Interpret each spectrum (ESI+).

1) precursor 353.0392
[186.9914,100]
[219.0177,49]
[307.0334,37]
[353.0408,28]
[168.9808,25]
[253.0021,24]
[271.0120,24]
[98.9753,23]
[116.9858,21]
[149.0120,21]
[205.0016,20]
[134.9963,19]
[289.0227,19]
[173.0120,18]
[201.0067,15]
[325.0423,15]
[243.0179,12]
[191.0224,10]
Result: Likely metal adduct ion. Estimated probability 0.88. Eluted at 130 s.

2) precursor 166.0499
[166.0500,100] C8H8NO3+ precursor
[110.0601,11] C6H8NO+ (C2O2 lost)
[95.0491,10] C6H7O+ (C2HNO2 lost)
[120.0808,9]
[151.0265,6] C7H5NO3+•
[142.9668,5]
[123.0441,5] C7H7O2+ (HNCO lost)
[138.0548,5] C7H8NO2+ (CO lost)
[122.0600,4] C7H8NO+ (CO2 lost)
[153.0407,2]
[107.0365,1] C6H5NO+•
[95.0366,1] C5H5NO+•
[124.0474,1]
[108.0442,1] C6H6NO+ (C2H2O2 lost)
[120.0525,1]
[141.0545,1]
[148.0758,1]
[128.0455,1]
Result: Likely formula C8H7NO3 ([M+H]+, ion C8H8NO3+). Estimated probability 0.87. Eluted at 131 s.
Structure candidates for C8H7NO3 [M+H]+, most likely first: Coixol, COc1ccc2nc(O)oc2c1, p=45%; 5-methoxy-3H-1,3-benzoxazol-2-one, COc1ccc2oc(=O)[nH]c2c1, p=11%; none of these, p=44%

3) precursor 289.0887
[289.0889,100] C10H18NaO8+ precursor
[245.0633,14] C8H14NaO7+ (C2H4O lost)
[87.9770,7]
[127.0369,5] C4H8NaO3+ (C6H10O5 lost)
[185.0425,5] C6H10NaO5+ (C4H8O3 lost)
[203.0529,3] C6H12NaO6+ (C4H6O2 lost)
[226.9547,2]
[84.0448,1]
[227.0524,1] C8H12NaO6+ (C2H6O2 lost)
[215.0247,1]
[98.9843,1]
[84.0810,1]
[271.0419,1]
[271.2616,1]
[97.0286,1] C5H5O2+ (C5H13NaO6 lost)
[94.9019,1]
[108.0874,1]
Result: Ion formula probably C10H18NaO8+. Estimated probability 0.70. Eluted at 132 s.
Structure candidates for C10H18O8 [M+Na]+, most likely first: CC(O)CC(=O)OCC(O)C(O)C(O)C(O)C=O, p=8%; CC(O)CC(=O)OCC1OC(O)C(O)C(O)C1O, p=5%; none of these, p=87%

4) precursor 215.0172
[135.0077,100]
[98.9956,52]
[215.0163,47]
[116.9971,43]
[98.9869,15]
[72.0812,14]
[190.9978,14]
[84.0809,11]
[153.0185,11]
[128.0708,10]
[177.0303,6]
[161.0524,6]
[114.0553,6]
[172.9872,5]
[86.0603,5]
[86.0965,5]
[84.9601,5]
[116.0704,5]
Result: Likely formula C4H8N4O4 ([M+K]+, ion C4H8KN4O4+). Another ion of the same compound would help confirm this. Estimated probability 0.75. Eluted at 134 s.

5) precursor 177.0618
[74.0239,100] C2H4NO2+ (C2H5N3O2 lost)
[117.0293,84] C3H5N2O3+ (CH4N2O lost)
[141.0250,43]
[128.9507,36]
[146.9614,33]
[152.0411,22]
[135.9452,15]
[134.0560,11] C3H8N3O3+ (HNCO lost)
[153.9559,10]
[125.9612,8]
[145.0287,8]
[88.9686,7]
[90.9478,5]
[99.0189,5] C3H3N2O2+ (CH6N2O2 lost)
[149.0125,4]
[135.0078,3]
Result: Likely formula C4H8N4O4 ([M+H]+, ion C4H9N4O4+). Estimated probability 0.84. Eluted at 134 s.
Structure candidates for C4H8N4O4 [M+H]+, most likely first: Allantoic acid, NC(=O)NC(NC(N)=O)C(=O)O, p=49%; none of these, p=51%

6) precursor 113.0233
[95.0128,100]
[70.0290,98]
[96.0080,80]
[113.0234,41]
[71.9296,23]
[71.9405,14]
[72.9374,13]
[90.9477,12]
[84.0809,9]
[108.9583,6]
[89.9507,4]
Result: Tentatively 2-Furoic acid, O=C(O)c1ccco1 (C5H4O3, [M+H]+). Eluted at 142 s.

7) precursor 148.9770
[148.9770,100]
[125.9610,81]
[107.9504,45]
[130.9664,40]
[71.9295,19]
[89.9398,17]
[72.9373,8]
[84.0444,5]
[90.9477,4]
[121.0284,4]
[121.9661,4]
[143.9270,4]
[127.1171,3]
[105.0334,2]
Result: Reads as iron adduct ion (FeC2H7NO3+). Estimated probability 0.97. Eluted at 144 s.

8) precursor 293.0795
[204.0325,100] C7H10NO4S+ (C3H7NO2 lost)
[126.0549,96] C6H8NO2+ (C4H9NO4S lost)
[86.0059,34] C3H4NS+
[80.0496,26] C5H6N+
[293.0799,24] C10H17N2O6S+ precursor
[158.0269,8] C6H8NO2S+ (C4H9NO4 lost)
[144.0656,5] C6H10NO3+ (C4H7NO3S lost)
[98.0601,3]
Result: Likely formula C10H16N2O6S ([M+H]+, ion C10H17N2O6S+). Likely class: Carboxylic acids and derivatives. Estimated probability 0.79. Eluted at 144 s.
Structure candidates for C10H16N2O6S [M+H]+, most likely first: NC(CSC1CC(C(=O)O)NC(C(=O)O)C1)C(=O)O (in silico), p=16%; NC(CSC1CC(C(=O)O)NCC1C(=O)O)C(=O)O (in silico), p=4%; none of these, p=80%

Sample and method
Sample origin: Solanum lycopersicum
MS platform: Q Exactive
Run details: method: Scherzo column, positive ESI, Q Exactive; material: Seedling; extract: methanol-water (1:1); time: 48h
Title: Tomato Endophyte Positive Mode
Tags: Tomato, Endophyte
Accession: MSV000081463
